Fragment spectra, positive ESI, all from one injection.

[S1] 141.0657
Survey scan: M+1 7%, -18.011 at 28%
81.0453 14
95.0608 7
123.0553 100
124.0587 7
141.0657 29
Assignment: Tentatively imidazole propionate, O=C(O)CCc1c[nH]cn1 (C6H8N2O2, [M+H]+). Likely class: Azoles. RT = 6.5 min Collision energy 30.
Possible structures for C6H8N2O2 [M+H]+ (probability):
imidazole propionate, O=C(O)CCc1c[nH]cn1 0.53
2-(1,2-dihydropyrazin-2-yl)acetic acid, O=C(O)CC1C=NC=CN1 0.05
not listed 0.42
Annotated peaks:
m/z 141.0657 C6H9N2O2+ precursor
m/z 123.0553 C6H7N2O+ (H2O lost)
m/z 95.0608 C5H7N2+ (CH2O2 lost)
m/z 81.0453 C4H5N2+ (C2H4O2 lost)

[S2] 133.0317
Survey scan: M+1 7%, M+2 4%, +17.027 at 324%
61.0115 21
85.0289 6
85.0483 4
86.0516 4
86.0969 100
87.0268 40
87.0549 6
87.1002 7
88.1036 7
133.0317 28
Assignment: Neutral losses: CH2O2 to 87.0268. Low-mass fragments fit 87.0549 C3H7N2O+, 85.0289 C4H5O2+. No formula scored well. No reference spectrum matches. RT = 6.5 min Collision energy 30.

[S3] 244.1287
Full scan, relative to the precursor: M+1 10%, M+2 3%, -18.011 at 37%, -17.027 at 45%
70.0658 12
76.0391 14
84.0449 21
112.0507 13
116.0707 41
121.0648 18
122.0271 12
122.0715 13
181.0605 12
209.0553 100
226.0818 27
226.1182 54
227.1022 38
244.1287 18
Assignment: C10H18N3O4+; most likely C10H17N3O4 as [M+H]+. No structure assigned. Likely class: Carboxylic acids and derivatives. RT = 6.5 min Collision energy 30.
Possible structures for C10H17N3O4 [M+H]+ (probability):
glutaminylproline, NC(=O)CCC(N)C(=O)N1CCCC1C(=O)O 0.23
not listed 0.77
Annotated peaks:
m/z 244.1287 C10H18N3O4+ precursor
m/z 227.1022 C10H15N2O4+ (NH3 lost)
m/z 226.1182 C10H16N3O3+ (H2O lost)
m/z 181.0605 C8H9N2O3+ (C2H9NO lost)
m/z 122.0715 C6H8N3+
m/z 121.0648 C8H9O+
m/z 116.0707 C5H10NO2+
m/z 112.0507 C4H6N3O+
m/z 84.0449 C4H6NO+
m/z 76.0391 C2H6NO2+
m/z 70.0658 C4H8N+

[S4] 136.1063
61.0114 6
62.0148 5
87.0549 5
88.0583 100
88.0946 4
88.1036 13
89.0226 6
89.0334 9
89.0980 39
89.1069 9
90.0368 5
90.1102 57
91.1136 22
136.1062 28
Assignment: Low-mass fragments fit 89.1069 C4H13N2+. No formula scored well. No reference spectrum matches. The spectrum may be mixed. RT = 6.5 min Collision energy 30.

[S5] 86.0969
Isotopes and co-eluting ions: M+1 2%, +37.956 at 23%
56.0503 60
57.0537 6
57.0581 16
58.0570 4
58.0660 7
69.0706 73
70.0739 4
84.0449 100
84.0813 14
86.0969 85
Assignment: Neutral losses: NH3 to 69.0706. Low-mass fragments fit 84.0813 C5H10N+, 69.0706 C5H9+. No formula scored well. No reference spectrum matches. RT = 6.6 min Collision energy 30.

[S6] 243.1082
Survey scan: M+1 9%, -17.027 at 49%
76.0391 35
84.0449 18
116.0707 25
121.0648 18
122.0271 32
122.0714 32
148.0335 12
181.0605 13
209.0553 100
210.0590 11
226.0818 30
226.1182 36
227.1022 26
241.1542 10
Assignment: The ion is C9H15N4O4+. Another ion of the same compound would help confirm this. Some main peaks are unassigned, so the spectrum may be mixed. RT = 6.6 min Collision energy 30.

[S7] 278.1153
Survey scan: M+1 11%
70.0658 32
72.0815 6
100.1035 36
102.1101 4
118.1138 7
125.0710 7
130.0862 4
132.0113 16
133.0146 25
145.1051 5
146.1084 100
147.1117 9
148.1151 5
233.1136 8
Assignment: Low-mass fragments fit 125.0710 C6H9N2O+, 72.0815 C4H10N+, 70.0658 C4H8N+. Often a marker: 70.0658 (proline immonium); isomers are possible. No formula scored well. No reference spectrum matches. RT = 6.6 min Collision energy 30.

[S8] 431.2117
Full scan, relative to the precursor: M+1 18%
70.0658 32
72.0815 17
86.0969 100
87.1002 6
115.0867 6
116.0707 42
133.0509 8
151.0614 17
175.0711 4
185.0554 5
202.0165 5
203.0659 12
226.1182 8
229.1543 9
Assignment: C18H31N4O8+; most likely C18H30N4O8 as [M+H]+. No structure assigned. A better scan would help confirm this. RT = 6.6 min Collision energy 30.
Possible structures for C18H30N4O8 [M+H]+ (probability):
CC(C)CC(NC(=O)C(CC(=O)O)NC(=O)C(N)CO)C(=O)N1CCCC1C(=O)O (in silico) 0.08
CCC(C)C(NC(=O)C(CC(=O)O)NC(=O)C(N)CO)C(=O)N1CCCC1C(=O)O (in silico) 0.03
not listed 0.89
Annotated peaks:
m/z 229.1543 C11H21N2O3+
m/z 226.1182 C10H16N3O3+
m/z 203.0659 C7H11N2O5+
m/z 185.0554 C7H9N2O4+
m/z 175.0711 C6H11N2O4+
m/z 151.0614 C6H7N4O+
m/z 133.0509 C6H5N4+
m/z 116.0707 C5H10NO2+
m/z 115.0867 C5H11N2O+
m/z 86.0969 C5H12N+
m/z 72.0815 C4H10N+
m/z 70.0658 C4H8N+

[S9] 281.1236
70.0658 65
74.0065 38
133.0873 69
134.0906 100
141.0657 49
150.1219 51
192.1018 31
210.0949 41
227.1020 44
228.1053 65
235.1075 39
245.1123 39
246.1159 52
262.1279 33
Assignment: Low-mass fragments fit 141.0657 C6H9N2O2+, 70.0658 C4H8N+. Often a marker: 70.0658 (proline immonium); isomers are possible. No formula scored well. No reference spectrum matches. RT = 6.6 min Collision energy 30.

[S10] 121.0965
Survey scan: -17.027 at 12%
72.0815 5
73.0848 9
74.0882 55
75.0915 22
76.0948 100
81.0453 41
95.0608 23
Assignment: No formula scored well. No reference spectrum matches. RT = 6.7 min Collision energy 30.

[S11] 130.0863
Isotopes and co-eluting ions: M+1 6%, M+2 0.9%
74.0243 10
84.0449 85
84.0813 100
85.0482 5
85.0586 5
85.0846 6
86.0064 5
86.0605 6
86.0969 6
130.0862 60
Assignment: Tentatively Pipecolic acid, O=C(O)C1CCCCN1 (C6H11NO2, [M+H]+). Likely class: Carboxylic acids and derivatives. RT = 6.7 min Collision energy 30.
Possible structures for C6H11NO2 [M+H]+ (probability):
Pipecolic acid, O=C(O)C1CCCCN1 0.68
not listed 0.32
Annotated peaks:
m/z 130.0862 C6H12NO2+ precursor
m/z 86.0969 C5H12N+ (CO2 lost)
m/z 86.0605 C4H8NO+ (C2H4O lost)
m/z 84.0813 C5H10N+ (CH2O2 lost)
m/z 84.0449 C4H6NO+ (C2H6O lost)
m/z 74.0243 C2H4NO2+ (C4H8 lost)

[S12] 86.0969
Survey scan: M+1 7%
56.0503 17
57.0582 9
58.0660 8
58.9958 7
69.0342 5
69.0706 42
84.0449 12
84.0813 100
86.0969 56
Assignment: C5H12N+; most likely C5H11N as [M+H]+. No structure assigned. RT = 6.8 min Collision energy 30.

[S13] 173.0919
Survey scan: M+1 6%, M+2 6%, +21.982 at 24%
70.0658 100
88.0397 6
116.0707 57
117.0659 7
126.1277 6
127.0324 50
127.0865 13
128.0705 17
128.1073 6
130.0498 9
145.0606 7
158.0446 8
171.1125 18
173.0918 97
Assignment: C7H13N2O3+; most likely C7H12N2O3 as [M+H]+. No structure assigned. Likely class: Carboxylic acids and derivatives. RT = 6.8 min Collision energy 30.
Possible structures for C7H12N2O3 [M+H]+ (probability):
Glycyl-L-proline, NCC(=O)N1CCCC1C(=O)O 0.25
not listed 0.75
Annotated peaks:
m/z 173.0918 C7H13N2O3+ precursor
m/z 145.0606 C5H9N2O3+ (C2H4 lost)
m/z 130.0498 C5H8NO3+ (C2H5N lost)
m/z 128.0705 C6H10NO2+ (CH3NO lost)
m/z 127.0865 C6H11N2O+ (CH2O2 lost)
m/z 117.0659 C4H9N2O2+ (C3H4O lost)
m/z 116.0707 C5H10NO2+ (C2H3NO lost)
m/z 88.0397 C3H6NO2+ (C4H7NO lost)
m/z 70.0658 C4H8N+

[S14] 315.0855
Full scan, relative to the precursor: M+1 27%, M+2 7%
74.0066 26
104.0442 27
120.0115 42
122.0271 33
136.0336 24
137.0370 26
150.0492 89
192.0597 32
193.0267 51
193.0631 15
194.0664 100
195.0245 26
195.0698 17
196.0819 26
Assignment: No formula scored well. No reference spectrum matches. RT = 6.9 min Collision energy 30.

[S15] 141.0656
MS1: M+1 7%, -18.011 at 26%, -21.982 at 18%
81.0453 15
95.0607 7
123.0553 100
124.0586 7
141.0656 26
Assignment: Tentatively imidazole propionate, O=C(O)CCc1c[nH]cn1 (C6H8N2O2, [M+H]+). Likely class: Azoles. RT = 6.9 min Collision energy 30.
Possible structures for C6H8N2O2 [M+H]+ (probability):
imidazole propionate, O=C(O)CCc1c[nH]cn1 0.53
2-(1,2-dihydropyrazin-2-yl)acetic acid, O=C(O)CC1C=NC=CN1 0.05
not listed 0.42
Annotated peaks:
m/z 141.0656 C6H9N2O2+ precursor
m/z 123.0553 C6H7N2O+ (H2O lost)
m/z 95.0607 C5H7N2+ (CH2O2 lost)
m/z 81.0453 C4H5N2+ (C2H4O2 lost)

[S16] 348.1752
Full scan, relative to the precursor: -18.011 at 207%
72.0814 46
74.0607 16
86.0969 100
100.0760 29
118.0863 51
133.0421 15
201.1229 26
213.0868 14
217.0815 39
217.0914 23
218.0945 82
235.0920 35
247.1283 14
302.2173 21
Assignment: Best ion formula, uncertain: C14H26N3O7+. RT = 6.9 min Collision energy 30.
Possible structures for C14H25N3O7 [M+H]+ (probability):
Leu-Ser-Glu, CC(C)CC(N)C(=O)NC(CO)C(=O)NC(CCC(=O)O)C(=O)O 0.13
Leu-Asp-Thr, CC(C)CC(N)C(=O)NC(CC(=O)O)C(=O)NC(C(=O)O)C(C)O 0.08
Ile-Asp-Thr, CCC(C)C(N)C(=O)NC(CC(=O)O)C(=O)NC(C(=O)O)C(C)O 0.06
Leu-Thr-Asp, CC(C)CC(N)C(=O)NC(C(=O)NC(CC(=O)O)C(=O)O)C(C)O 0.04
not listed 0.69
Annotated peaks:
m/z 247.1283 C10H19N2O5+
m/z 235.0920 C8H15N2O6+
m/z 218.0945 C13H14O3+•
m/z 217.0815 C8H13N2O5+
m/z 213.0868 C9H13N2O4+
m/z 201.1229 C9H17N2O3+
m/z 118.0863 C5H12NO2+
m/z 100.0760 C5H10NO+
m/z 86.0969 C5H12N+
m/z 74.0607 C3H8NO+
m/z 72.0814 C4H10N+

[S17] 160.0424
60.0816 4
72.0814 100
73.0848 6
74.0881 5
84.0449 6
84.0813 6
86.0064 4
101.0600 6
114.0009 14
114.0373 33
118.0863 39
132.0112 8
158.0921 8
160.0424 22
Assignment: C6H10NO2S+; most likely C6H9NO2S as [M+H]+. No structure assigned. Likely class: Carboxylic acids and derivatives. The spectrum may be mixed. RT = 6.9 min Collision energy 30.
Annotated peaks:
m/z 160.0424 C6H10NO2S+ precursor
m/z 132.0112 C4H6NO2S+ (C2H4 lost)
m/z 114.0373 C5H8NS+ (CH2O2 lost)
m/z 114.0009 C4H4NOS+ (C2H6O lost)
m/z 101.0600 C5H9O2+ (CHNS lost)
m/z 86.0064 C3H4NS+ (C3H6O2 lost)
m/z 84.0813 C5H10N+ (CO2S lost)
m/z 84.0449 C4H6NO+ (C2H4OS lost)
m/z 72.0814 C4H10N+ (C2O2S lost)
m/z 60.0816 C3H10N+ (C3O2S lost)

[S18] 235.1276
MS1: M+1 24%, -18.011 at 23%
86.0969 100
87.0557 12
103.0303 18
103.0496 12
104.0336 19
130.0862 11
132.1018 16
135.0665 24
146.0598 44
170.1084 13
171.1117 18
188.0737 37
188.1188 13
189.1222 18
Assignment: Neutral losses: CH2O2 to 189.1222, CH2O2 + H2O to 171.1117. Low-mass fragments fit 132.1018 C6H14NO2+, 130.0862 C6H12NO2+, 87.0557 C3H7N2O+, 86.0969 C5H12N+. Often a marker: 86.0969 (leucine or isoleucine immonium); isomers are possible. No formula scored well. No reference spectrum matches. RT = 6.9 min Collision energy 30.

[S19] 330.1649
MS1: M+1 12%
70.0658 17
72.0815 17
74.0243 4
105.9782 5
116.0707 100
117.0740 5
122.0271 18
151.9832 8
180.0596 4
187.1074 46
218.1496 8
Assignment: Best ion formula, uncertain: C14H24N3O6+. Another ion of the same compound would help confirm this. RT = 7.0 min Collision energy 30.
Annotated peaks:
m/z 218.1496 C9H20N3O3+
m/z 187.1074 C8H15N2O3+
m/z 116.0707 C5H10NO2+
m/z 105.9782 CNO5+
m/z 74.0243 C2H4NO2+
m/z 72.0815 C4H10N+
m/z 70.0658 C4H8N+

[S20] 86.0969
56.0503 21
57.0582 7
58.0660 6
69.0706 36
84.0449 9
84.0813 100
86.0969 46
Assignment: C5H12N+; most likely C5H11N as [M+H]+. No structure assigned. RT = 7.0 min Collision energy 30.

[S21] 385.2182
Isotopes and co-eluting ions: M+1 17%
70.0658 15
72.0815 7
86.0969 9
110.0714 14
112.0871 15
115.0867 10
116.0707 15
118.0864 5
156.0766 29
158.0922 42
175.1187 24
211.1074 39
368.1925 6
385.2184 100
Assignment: Neutral losses: NH3 to 368.1925. Formula candidates: C16H29N6O5+ 0.75. If right, neutral C16H28N6O5, [M+H]+. If C16H29N6O5+: main product ions: 368.1925 C16H26N5O5+, 211.1074 C10H15N2O3+, 175.1187 C6H15N4O2+, 158.0922 C6H12N3O2+, 156.0766 C6H10N3O2+, 118.0864 C5H12NO2+, 116.0707 C5H10NO2+, 115.0867 C5H11N2O+, 112.0871 C5H10N3+, 110.0714 C5H8N3+, 86.0969 C5H12N+, 72.0815 C4H10N+, 70.0658 C4H8N+. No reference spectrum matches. RT = 7.0 min Collision energy 30.

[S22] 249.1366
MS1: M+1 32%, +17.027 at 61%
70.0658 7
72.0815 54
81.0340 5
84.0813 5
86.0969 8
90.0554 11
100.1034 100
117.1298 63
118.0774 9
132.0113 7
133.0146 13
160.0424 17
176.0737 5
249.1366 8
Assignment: Low-mass fragments fit 90.0554 C3H8NO2+, 86.0969 C5H12N+, 84.0813 C5H10N+, 72.0815 C4H10N+, 70.0658 C4H8N+. No formula scored well. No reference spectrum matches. RT = 7.0 min Collision energy 30.

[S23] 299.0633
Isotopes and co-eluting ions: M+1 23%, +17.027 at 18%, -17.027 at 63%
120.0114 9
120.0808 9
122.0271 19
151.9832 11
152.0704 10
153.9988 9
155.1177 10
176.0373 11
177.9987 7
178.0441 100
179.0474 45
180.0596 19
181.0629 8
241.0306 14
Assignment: Low-mass fragments fit 152.0704 C8H10NO2+, 120.0808 C8H10N+. No formula scored well. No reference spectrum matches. RT = 7.0 min Collision energy 30.

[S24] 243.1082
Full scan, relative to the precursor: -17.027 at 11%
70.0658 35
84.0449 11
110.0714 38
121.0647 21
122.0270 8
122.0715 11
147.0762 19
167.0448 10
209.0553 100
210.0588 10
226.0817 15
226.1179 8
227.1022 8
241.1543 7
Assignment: The ion is C9H15N4O4+. Another ion of the same compound would help confirm this. RT = 7.0 min Collision energy 30.
Annotated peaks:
m/z 226.0817 C9H12N3O4+ (NH3 lost)
m/z 167.0448 C7H7N2O3+ (C2H8N2O lost)
m/z 147.0762 C5H11N2O3+ (C4H4N2O lost)
m/z 122.0715 C6H8N3+
m/z 110.0714 C5H8N3+
m/z 84.0449 C4H6NO+
m/z 70.0658 C4H8N+

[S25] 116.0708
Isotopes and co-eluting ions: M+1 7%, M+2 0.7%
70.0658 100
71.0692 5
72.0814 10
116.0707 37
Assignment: [M+H]+ of C5H9NO2; probably Proline, O=C(O)C1CCCN1 or a near isomer. Likely class: Carboxylic acids and derivatives. RT = 7.0 min Collision energy 30.
Possible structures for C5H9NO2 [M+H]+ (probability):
Proline, O=C(O)C1CCCN1 0.39
not listed 0.61
Annotated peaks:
m/z 116.0707 C5H10NO2+ precursor
m/z 72.0814 C4H10N+ (CO2 lost)
m/z 70.0658 C4H8N+ (CH2O2 lost)

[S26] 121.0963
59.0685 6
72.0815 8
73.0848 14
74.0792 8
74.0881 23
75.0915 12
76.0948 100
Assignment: Neutral losses: CH2O2 to 75.0915. Low-mass fragments fit 75.0915 C3H11N2+, 72.0815 C4H10N+. No formula scored well. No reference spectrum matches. RT = 7.1 min Collision energy 30.

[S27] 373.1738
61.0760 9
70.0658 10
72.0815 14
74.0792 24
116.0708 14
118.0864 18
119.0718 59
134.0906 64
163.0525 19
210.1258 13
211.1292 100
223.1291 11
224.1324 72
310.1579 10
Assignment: Low-mass fragments fit 118.0864 C5H12NO2+, 116.0708 C5H10NO2+, 72.0815 C4H10N+, 70.0658 C4H8N+, 61.0760 C2H9N2+. No formula scored well. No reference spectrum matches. RT = 7.1 min Collision energy 30.

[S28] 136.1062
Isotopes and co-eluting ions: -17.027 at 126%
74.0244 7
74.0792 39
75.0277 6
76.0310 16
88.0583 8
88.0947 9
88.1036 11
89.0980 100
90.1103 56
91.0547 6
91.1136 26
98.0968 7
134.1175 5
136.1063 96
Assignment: Neutral losses: CH4S to 88.1036. No formula scored well. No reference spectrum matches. RT = 7.1 min Collision energy 30.

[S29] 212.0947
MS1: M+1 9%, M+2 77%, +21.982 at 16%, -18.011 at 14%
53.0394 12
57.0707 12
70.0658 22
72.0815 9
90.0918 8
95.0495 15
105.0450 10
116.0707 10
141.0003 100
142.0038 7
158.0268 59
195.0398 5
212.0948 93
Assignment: Best ion formula, uncertain: C7H18NO4S+. RT = 7.1 min Collision energy 30.

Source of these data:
Source: Mus musculus gut microbiota
Instrument: Thermo Q Exactive Orbitrap
Treatment: 13C-inulin
Material: culture medium of fecal microbiota
Method: HILIC positive mode
Dose: 4 g/L
Time: 24 h
This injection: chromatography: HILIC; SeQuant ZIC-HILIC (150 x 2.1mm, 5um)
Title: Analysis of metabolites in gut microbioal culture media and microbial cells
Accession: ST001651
